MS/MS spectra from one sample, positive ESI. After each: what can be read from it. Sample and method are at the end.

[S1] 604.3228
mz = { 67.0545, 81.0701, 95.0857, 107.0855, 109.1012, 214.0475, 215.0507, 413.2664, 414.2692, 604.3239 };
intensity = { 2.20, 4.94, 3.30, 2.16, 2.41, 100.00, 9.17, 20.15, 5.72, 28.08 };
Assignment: Ion formula probably C34H47NNaO7+. tR 5.0 min.
Fragment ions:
- m/z 604.3239 C34H47NNaO7+ precursor
- m/z 214.0475 C10H9NNaO3+
- m/z 81.0701 C6H9+
Possible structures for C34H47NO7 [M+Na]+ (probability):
- CC(CCC(=O)O)C1CCC2C3C(O)CC4CC(OC(=O)CC5C(=O)Nc6ccccc65)CCC4(C)C3CC(O)C12C (in silico), p=23%
- not listed, p=77%

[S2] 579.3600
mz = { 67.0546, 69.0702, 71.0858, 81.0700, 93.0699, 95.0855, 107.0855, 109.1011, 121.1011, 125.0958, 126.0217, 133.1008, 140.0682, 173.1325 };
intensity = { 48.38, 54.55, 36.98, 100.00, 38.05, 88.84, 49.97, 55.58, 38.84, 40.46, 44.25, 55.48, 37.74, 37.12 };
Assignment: Low-mass fragments fit 173.1325 C13H17+, 133.1008 C10H13+, 109.1011 C8H13+, 107.0855 C8H11+, 95.0855 C7H11+, 93.0699 C7H9+, 81.0700 C6H9+, 71.0858 C5H11+, 69.0702 C5H9+, 67.0546 C5H7+. Formula: undetermined. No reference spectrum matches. tR 5.0 min.

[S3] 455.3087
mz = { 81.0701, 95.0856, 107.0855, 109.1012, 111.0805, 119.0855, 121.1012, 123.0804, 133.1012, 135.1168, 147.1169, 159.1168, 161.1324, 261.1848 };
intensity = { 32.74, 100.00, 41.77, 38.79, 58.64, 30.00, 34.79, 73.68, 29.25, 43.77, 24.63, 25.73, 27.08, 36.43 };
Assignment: Low-mass fragments fit 161.1324 C12H17+, 159.1168 C12H15+, 147.1169 C11H15+, 135.1168 C10H15+, 133.1012 C10H13+, 119.0855 C9H11+, 109.1012 C8H13+, 107.0855 C8H11+, 95.0856 C7H11+, 81.0701 C6H9+. Formula: undetermined. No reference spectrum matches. tR 5.0 min.

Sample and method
Organism or sample type: Mus musculus
Acquired on: Q Exactive
Study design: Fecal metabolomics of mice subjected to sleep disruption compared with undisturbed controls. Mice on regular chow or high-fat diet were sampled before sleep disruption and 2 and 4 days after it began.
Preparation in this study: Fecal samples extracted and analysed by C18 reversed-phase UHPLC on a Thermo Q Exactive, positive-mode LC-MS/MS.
Latitude and longitude as deposited: 42.06 N, 87.67 W
Material: feces
Medium: regular chow diet
Treatment: sleep disruption
Strain: C57BL/6N
Time: before sleep disruption
Method: C18 RP UHPLC, Q Exactive, positive mode
Dataset: ONR MouseStudy
Repository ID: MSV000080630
